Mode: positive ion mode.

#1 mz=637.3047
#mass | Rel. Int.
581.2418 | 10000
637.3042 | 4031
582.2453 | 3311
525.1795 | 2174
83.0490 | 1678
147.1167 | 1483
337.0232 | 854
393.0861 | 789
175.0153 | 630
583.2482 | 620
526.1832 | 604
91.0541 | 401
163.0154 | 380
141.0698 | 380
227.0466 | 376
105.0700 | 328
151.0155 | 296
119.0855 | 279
Tentative composition C33H51O8P2+. Elutes at 1123 s.
Peak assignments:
83.0490 = C5H7O+
91.0541 = C7H7+
147.1167 = C11H15+
175.0153 = C6H8O4P+
337.0232 = C11H15O8P2+
393.0861 = C15H23O8P2+
525.1795 = C25H35O8P2+ (C8H16 lost)
581.2418 = C29H43O8P2+ (C4H8 lost)
637.3042 = C33H51O8P2+ (precursor)
Ranked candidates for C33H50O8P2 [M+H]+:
CC(C)(C)c1ccc(OP2(=O)OCC3(CO2)COP(=O)(Oc2ccc(C(C)(C)C)cc2C(C)(C)C)OC3)c(C(C)(C)C)c1 (48%)
other (52%)

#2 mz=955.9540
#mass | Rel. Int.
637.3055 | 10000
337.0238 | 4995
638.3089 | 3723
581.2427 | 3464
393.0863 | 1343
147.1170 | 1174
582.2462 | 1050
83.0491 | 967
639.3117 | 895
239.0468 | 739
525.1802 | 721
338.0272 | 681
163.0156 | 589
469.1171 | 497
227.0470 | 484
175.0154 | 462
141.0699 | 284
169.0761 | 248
Fragments with one fitting formula: 147.1170 C11H15+, 83.0491 C5H7O+. Elutes at 1128 s.

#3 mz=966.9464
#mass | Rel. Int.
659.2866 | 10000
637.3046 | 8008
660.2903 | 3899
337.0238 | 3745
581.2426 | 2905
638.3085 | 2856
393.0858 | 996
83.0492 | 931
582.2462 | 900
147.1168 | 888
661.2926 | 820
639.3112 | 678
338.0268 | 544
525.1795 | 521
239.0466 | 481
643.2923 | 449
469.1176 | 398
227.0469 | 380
Fragments with one fitting formula: 147.1168 C11H15+, 83.0492 C5H7O+. Elutes at 1129 s.

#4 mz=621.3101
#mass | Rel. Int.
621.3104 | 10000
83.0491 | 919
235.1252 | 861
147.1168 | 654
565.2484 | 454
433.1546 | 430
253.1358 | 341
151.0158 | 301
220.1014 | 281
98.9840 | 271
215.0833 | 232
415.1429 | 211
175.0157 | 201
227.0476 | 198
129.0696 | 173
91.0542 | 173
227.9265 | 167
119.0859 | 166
Neutral losses: C4H8 to 565.2484. Fragments with one fitting formula: 147.1168 C11H15+, 129.0696 C10H9+, 119.0859 C9H11+, 91.0542 C7H7+, 83.0491 C5H7O+. Tentative formulas, best first: C33H51O7P2+ (93% of fragment height). Elutes at 1135 s.

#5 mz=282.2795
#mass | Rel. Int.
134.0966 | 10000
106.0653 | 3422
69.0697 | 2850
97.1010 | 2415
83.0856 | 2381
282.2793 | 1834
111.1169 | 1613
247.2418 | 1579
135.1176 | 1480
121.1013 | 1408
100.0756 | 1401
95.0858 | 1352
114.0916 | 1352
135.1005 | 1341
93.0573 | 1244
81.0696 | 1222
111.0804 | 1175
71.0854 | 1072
Composition C18H36NO+; not identified further. Class: Fatty Acyls. Elutes at 1143 s.
Peak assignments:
69.0697 = C5H9+
71.0854 = C5H11+
81.0696 = C6H9+
83.0856 = C6H11+ (C12H25NO lost)
95.0858 = C7H11+ (C11H25NO lost)
97.1010 = C7H13+ (C11H23NO lost)
100.0756 = C5H10NO+ (C13H26 lost)
111.0804 = C7H11O+ (C11H25N lost)
111.1169 = C8H15+ (C10H21NO lost)
114.0916 = C6H12NO+ (C12H24 lost)
121.1013 = C9H13+ (C9H23NO lost)
135.1176 = C10H15+ (C8H21NO lost)
247.2418 = C18H31+ (H2O + NH3 lost)
282.2793 = C18H36NO+ (precursor)

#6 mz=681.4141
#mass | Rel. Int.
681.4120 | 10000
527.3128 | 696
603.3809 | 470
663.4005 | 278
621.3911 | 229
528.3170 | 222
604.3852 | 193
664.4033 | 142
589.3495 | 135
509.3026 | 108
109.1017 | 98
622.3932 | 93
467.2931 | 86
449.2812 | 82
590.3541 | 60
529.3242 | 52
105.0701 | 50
Likely Fucoxanthin, CC(=O)OC1CC(C)(C)C(=C=CC(C)=CC=CC(C)=CC=CC=C(C)C=CC=C(C)C(=O)CC23OC2(C)CC(O)CC3(C)C)C(C)(O)C1 (C42H58O6, [M+Na]+). Elutes at 1149 s.
Peak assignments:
105.0701 = C8H9+
109.1017 = C8H13+
449.2812 = C31H38NaO+
467.2931 = C31H40NaO2+
509.3026 = C33H42NaO3+ (C9H16O3 lost)
527.3128 = C33H44NaO4+ (C9H14O2 lost)
589.3495 = C35H50NaO6+ (C7H8 lost)
603.3809 = C40H52NaO3+ (C2H6O3 lost)
621.3911 = C40H54NaO4+ (C2H4O2 lost)
681.4120 = C42H58NaO6+ (precursor)
Ranked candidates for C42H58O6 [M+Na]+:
Fucoxanthin, CC(=O)OC1CC(C)(C)C(=C=CC(C)=CC=CC(C)=CC=CC=C(C)C=CC=C(C)C(=O)CC23OC2(C)CC(O)CC3(C)C)C(C)(O)C1 (81%)
CC(=O)OC1CC(C)(C)C2(C=CC(C)=CC=CC(C)=CC=CC=C(C)C=CC=C(C)C(=O)CC34OC3(C)CC(O)CC4(C)C)OC2(C)C1 (3%)
other (16%)

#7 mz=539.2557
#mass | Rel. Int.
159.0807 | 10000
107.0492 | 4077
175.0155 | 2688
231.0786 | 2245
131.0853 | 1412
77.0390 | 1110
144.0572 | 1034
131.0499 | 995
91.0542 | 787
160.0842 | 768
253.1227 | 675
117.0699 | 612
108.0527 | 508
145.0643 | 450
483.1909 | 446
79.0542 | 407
Fragments with one fitting formula: 131.0853 C10H11+, 117.0699 C9H9+, 107.0492 C7H7O+, 91.0542 C7H7+, 77.0390 C6H5+. Tentative formulas, best first: C23H44N2O8PS+ (93% of fragment height). Elutes at 1155 s.

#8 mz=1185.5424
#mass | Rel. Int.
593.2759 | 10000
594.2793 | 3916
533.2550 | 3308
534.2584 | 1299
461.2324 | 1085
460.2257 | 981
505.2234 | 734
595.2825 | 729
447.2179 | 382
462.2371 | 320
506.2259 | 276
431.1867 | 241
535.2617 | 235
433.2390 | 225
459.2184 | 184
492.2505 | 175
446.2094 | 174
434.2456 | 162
Tentative composition C70H73N8O10+. Much of the strong signal is not assigned to this ion. Elutes at 1158 s.

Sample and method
Sample origin: Pseudo-nitzschia multistriata
Instrument: Bruker Daltonics maXis series
Medium: artificial sea water
Material: cell pellet endo-metabolites
Title: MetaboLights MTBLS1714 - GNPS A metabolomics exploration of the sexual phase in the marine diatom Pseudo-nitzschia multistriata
